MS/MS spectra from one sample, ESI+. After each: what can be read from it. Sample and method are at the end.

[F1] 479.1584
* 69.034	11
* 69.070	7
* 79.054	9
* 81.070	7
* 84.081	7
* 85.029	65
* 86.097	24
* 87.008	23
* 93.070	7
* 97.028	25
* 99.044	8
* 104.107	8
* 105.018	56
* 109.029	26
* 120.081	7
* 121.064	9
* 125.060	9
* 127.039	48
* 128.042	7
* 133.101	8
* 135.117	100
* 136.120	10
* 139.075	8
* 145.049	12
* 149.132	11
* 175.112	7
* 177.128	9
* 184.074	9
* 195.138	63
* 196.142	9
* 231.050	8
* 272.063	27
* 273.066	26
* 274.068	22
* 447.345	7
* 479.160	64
Small ions: 149.132 C11H17+, 135.117 C10H15+, 133.101 C10H13+, 127.039 C6H7O3+, 125.060 C7H9O2+, 120.081 C8H10N+, 109.029 C6H5O2+, 105.018 C3H5O4+, 104.107 C5H14NO+, 93.070 C7H9+, 87.008 C3H3O3+, 86.097 C5H12N+, 85.029 C4H5O2+, 84.081 C5H10N+, 81.070 C6H9+, 79.054 C6H7+, 69.070 C5H9+, 69.034 C4H5O+. Retention time: 3.7 min.

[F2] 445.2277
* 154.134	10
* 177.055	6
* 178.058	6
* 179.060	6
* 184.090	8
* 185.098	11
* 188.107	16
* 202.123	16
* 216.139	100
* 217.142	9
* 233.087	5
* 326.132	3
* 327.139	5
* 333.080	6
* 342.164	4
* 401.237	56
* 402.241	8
Precursor loses CO2 to 401.237. Small ions: 154.134 C8H16N3+. Retention time: 3.8 min.

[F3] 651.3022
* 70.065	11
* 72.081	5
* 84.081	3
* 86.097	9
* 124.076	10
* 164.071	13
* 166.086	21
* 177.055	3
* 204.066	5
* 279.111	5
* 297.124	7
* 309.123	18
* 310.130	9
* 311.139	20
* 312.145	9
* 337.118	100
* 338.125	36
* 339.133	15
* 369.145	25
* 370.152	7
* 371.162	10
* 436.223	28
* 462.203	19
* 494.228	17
Small ions: 86.097 C5H12N+, 72.081 C4H10N+, 70.065 C4H8N+. Retention time: 3.8 min.

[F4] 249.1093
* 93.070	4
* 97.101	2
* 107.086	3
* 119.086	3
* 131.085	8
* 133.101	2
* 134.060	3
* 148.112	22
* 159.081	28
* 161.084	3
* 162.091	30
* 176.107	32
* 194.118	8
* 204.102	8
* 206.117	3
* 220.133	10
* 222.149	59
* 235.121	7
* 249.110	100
Composition C12H18NaO4+; not identified further. This ion alone may not settle the call. Some main peaks are unassigned, so the spectrum may be mixed. Retention time: 3.8 min.

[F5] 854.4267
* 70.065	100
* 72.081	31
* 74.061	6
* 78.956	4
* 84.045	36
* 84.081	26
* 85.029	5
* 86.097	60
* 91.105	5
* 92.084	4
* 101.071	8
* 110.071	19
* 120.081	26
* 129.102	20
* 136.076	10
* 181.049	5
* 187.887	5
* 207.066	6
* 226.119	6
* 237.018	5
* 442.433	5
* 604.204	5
Small ions: 136.076 C8H10NO+, 129.102 C6H13N2O+, 120.081 C8H10N+, 110.071 C5H8N3+, 101.071 C4H9N2O+, 86.097 C5H12N+, 85.029 C4H5O2+, 84.081 C5H10N+, 84.045 C4H6NO+, 74.061 C3H8NO+, 72.081 C4H10N+, 70.065 C4H8N+. Retention time: 3.9 min.

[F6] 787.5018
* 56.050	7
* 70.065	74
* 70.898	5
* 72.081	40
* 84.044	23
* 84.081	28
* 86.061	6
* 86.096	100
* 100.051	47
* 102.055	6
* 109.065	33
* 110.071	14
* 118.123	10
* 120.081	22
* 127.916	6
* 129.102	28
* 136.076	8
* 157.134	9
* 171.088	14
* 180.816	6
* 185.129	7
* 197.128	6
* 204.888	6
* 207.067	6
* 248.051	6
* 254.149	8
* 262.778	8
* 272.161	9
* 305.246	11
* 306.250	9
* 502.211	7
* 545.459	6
Small ions: 157.134 C8H17N2O+, 136.076 C8H10NO+, 120.081 C8H10N+, 118.123 C6H16NO+, 109.065 C7H9O+, 102.055 C4H8NO2+, 100.051 C3H6N3O+, 86.096 C5H12N+, 86.061 C4H8NO+, 84.081 C5H10N+, 84.044 C4H6NO+, 72.081 C4H10N+, 70.065 C4H8N+, 56.050 C3H6N+. Retention time: 3.9 min.

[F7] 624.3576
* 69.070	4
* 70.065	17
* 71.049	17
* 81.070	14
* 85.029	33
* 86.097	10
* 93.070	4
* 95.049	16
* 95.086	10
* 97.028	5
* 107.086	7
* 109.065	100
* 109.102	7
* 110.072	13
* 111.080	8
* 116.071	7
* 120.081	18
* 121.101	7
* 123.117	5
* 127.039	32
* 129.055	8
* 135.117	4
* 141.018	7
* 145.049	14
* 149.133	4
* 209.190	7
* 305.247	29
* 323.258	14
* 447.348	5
Small ions: 127.039 C6H7O3+, 121.101 C9H13+, 120.081 C8H10N+, 116.071 C5H10NO2+, 109.102 C8H13+, 109.065 C7H9O+, 107.086 C8H11+, 95.086 C7H11+, 95.049 C6H7O+, 86.097 C5H12N+, 85.029 C4H5O2+, 81.070 C6H9+, 71.049 C4H7O+, 70.065 C4H8N+. Retention time: 3.9 min.

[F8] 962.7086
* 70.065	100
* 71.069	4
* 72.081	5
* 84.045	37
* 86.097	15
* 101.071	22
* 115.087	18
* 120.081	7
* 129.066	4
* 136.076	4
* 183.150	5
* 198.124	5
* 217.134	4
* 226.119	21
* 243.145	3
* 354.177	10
Small ions: 120.081 C8H10N+, 115.087 C5H11N2O+, 101.071 C4H9N2O+, 86.097 C5H12N+, 84.045 C4H6NO+, 70.065 C4H8N+. Retention time: 3.9 min.

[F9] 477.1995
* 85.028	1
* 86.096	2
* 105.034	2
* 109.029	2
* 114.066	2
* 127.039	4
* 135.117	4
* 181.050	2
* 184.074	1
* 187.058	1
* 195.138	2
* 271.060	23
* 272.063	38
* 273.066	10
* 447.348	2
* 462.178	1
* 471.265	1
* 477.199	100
Composition C25H30N2NaO6+; not identified further. This ion alone may not settle the call. Retention time: 3.9 min.

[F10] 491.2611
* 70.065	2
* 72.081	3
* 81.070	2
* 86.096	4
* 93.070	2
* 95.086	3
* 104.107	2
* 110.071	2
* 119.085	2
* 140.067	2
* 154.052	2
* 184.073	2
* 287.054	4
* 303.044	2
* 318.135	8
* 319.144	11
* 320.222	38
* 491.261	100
Small ions: 119.085 C9H11+, 104.107 C5H14NO+, 95.086 C7H11+, 93.070 C7H9+, 86.096 C5H12N+, 81.070 C6H9+, 72.081 C4H10N+. Retention time: 3.9 min.

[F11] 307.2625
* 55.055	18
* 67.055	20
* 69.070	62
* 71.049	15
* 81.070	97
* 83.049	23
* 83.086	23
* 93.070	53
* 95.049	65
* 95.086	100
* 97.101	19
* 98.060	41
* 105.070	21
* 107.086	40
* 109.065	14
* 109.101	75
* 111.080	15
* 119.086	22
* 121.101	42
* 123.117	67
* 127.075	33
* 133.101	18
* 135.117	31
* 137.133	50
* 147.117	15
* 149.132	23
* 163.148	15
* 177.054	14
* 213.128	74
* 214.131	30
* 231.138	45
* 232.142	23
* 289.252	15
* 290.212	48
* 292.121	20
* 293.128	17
Ion C20H35O2+, likely [M+H]+ of C20H34O2; structure open. (p = 0.82). Retention time: 3.9 min.
Peak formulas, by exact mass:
  289.252 C20H33O+ (loss of H2O)
  163.148 C12H19+ (loss of C8H16O2)
  149.132 C11H17+ (loss of C9H18O2)
  147.117 C11H15+ (loss of C9H20O2)
  137.133 C10H17+ (loss of C10H18O2)
  135.117 C10H15+ (loss of C10H20O2)
  133.101 C10H13+ (loss of C10H22O2)
  127.075 C7H11O2+ (loss of C13H24)
  123.117 C9H15+ (loss of C11H20O2)
  121.101 C9H13+ (loss of C11H22O2)
  119.086 C9H11+ (loss of C11H24O2)
  111.080 C7H11O+ (loss of C13H24O)
  109.101 C8H13+ (loss of C12H22O2)
  109.065 C7H9O+ (loss of C13H26O)
  107.086 C8H11+
  105.070 C8H9+
  97.101 C7H13+
  95.086 C7H11+
  95.049 C6H7O+
  93.070 C7H9+
  83.086 C6H11+
  83.049 C5H7O+
  81.070 C6H9+
  71.049 C4H7O+
  69.070 C5H9+
  67.055 C5H7+
  55.055 C4H7+
Candidates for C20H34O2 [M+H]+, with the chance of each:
  C=CC(C)(CCC=C(C)C)OC(O)C=C(C)CCC=C(C)C 6%
  9-hydroxy-2,6,11,15-tetramethylhexadeca-2,6,14-trien-8-one, CC(C)=CCCC(C)=CC(=O)C(O)CC(C)CCC=C(C)C 5%
  CC(C)=CCCC(C)=CCCC(C)=CCOCC(C)=CCO 5%
  CC(C)=CCCC(C)=CCOOCC=C(C)CCC=C(C)C 3%
  not listed 81%

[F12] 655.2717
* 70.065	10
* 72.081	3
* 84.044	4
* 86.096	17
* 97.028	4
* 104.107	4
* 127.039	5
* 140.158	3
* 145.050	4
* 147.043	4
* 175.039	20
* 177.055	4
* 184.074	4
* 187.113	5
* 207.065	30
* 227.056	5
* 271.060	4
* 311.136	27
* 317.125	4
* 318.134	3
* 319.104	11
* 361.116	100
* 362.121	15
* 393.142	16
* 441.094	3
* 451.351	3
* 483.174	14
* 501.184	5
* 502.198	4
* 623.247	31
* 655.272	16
Best ion formula, uncertain: C34H40N4NaO8+. (p = 0.57). Retention time: 4.0 min.
Peak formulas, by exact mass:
  655.272 C34H40N4NaO8+ precursor
  623.247 C33H36N4NaO7+ (loss of CH4O)
  177.055 C10H9O3+
  175.039 C10H7O3+
  127.039 C6H7O3+
  104.107 C5H14NO+
  86.096 C5H12N+
  70.065 C4H8N+
Candidates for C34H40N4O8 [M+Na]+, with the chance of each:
  C=CC1=C(C)C(Cc2[nH]c(C3c4[nH]c(CC5NC(=O)C(C)=C5CCO)c(C)c4C(=O)C3C(=O)OC)c(CCC(=O)O)c2C)NC1=O 44%
  not listed 56%

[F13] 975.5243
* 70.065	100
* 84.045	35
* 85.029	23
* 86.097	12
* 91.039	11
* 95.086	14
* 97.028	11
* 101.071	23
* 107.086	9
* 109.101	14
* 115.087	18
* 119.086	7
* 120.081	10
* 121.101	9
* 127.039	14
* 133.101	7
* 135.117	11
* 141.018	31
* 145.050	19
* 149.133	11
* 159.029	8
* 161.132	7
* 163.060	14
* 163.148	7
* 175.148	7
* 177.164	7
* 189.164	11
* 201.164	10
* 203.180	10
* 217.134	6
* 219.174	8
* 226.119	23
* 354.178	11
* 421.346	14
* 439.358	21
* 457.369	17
Small ions: 163.148 C12H19+, 161.132 C12H17+, 149.133 C11H17+, 135.117 C10H15+, 133.101 C10H13+, 127.039 C6H7O3+, 121.101 C9H13+, 120.081 C8H10N+, 119.086 C9H11+, 115.087 C5H11N2O+, 109.101 C8H13+, 107.086 C8H11+, 101.071 C4H9N2O+, 97.028 C5H5O2+, 95.086 C7H11+, 91.039 C3H7O3+, 86.097 C5H12N+, 85.029 C4H5O2+, 84.045 C4H6NO+, 70.065 C4H8N+. Retention time: 4.0 min.

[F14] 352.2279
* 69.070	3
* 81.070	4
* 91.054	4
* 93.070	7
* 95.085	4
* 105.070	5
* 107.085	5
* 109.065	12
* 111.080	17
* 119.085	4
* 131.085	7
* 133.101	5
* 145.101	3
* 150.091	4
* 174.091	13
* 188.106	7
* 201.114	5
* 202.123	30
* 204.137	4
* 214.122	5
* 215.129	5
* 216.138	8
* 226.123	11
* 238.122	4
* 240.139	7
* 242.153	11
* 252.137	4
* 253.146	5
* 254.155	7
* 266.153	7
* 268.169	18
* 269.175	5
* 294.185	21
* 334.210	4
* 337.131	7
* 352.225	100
Tentative formulas, best first: C23H30NO2+ (89% of fragment height). If right, neutral C23H29NO2, [M+H]+. Assuming C23H30NO2+: main product ions: 294.185 C20H24NO+, 268.169 C18H22NO+, 266.153 C18H20NO+, 254.155 C17H20NO+, 252.137 C17H18NO+, 242.153 C16H20NO+, 240.139 C16H18NO+, 238.122 C16H16NO+, 226.123 C15H16NO+, 216.138 C14H18NO+, 214.122 C14H16NO+, 202.123 C13H16NO+, 188.106 C12H14NO+, 174.091 C11H12NO+, 150.091 C9H12NO+, 145.101 C11H13+, 133.101 C10H13+, 131.085 C10H11+, 119.085 C9H11+, 111.080 C7H11O+, 109.065 C7H9O+, 107.085 C8H11+, 105.070 C8H9+, 95.085 C7H11+, 93.070 C7H9+, 91.054 C7H7+, 81.070 C6H9+, 69.070 C5H9+. Retention time: 4.0 min.

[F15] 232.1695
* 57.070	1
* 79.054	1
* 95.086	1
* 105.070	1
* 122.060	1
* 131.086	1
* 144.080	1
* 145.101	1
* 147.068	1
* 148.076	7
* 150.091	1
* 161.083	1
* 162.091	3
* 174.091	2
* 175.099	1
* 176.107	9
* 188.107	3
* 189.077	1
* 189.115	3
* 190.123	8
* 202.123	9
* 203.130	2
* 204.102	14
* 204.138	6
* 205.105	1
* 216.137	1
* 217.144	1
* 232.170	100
Ion C15H22NO+, likely [M+H]+ of C15H21NO; structure open. (p = 0.73). Retention time: 4.0 min.
Peak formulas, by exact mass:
  232.170 C15H22NO+ precursor
  216.137 C14H18NO+ (loss of CH4)
  204.138 C13H18NO+ (loss of C2H4)
  203.130 C13H17NO+•
  202.123 C13H16NO+ (loss of C2H6)
  190.123 C12H16NO+ (loss of C3H6)
  189.115 C12H15NO+•
  188.107 C12H14NO+ (loss of C3H8)
  176.107 C11H14NO+ (loss of C4H8)
  174.091 C11H12NO+ (loss of C4H10)
  162.091 C10H12NO+ (loss of C5H10)
  150.091 C9H12NO+ (loss of C6H10)
  148.076 C9H10NO+ (loss of C6H12)
  145.101 C11H13+ (loss of C4H9NO)
  144.080 C10H10N+ (loss of C5H12O)
  131.086 C10H11+ (loss of C5H11NO)
  105.070 C8H9+ (loss of C7H13NO)
  95.086 C7H11+ (loss of C8H11NO)
  79.054 C6H7+ (loss of C9H15NO)
  57.070 C4H9+ (loss of C11H13NO)

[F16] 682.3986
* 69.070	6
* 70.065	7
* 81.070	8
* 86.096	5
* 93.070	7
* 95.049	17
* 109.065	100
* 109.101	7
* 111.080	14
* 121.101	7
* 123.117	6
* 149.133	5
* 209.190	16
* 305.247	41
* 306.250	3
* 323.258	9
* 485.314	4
Tentative formulas, best first: C32H60NO14+ (95% of fragment height). Small ions: 149.133 C11H17+, 123.117 C9H15+, 121.101 C9H13+, 109.101 C8H13+, 109.065 C7H9O+, 93.070 C7H9+, 86.096 C5H12N+, 81.070 C6H9+, 70.065 C4H8N+, 69.070 C5H9+. Retention time: 4.0 min.
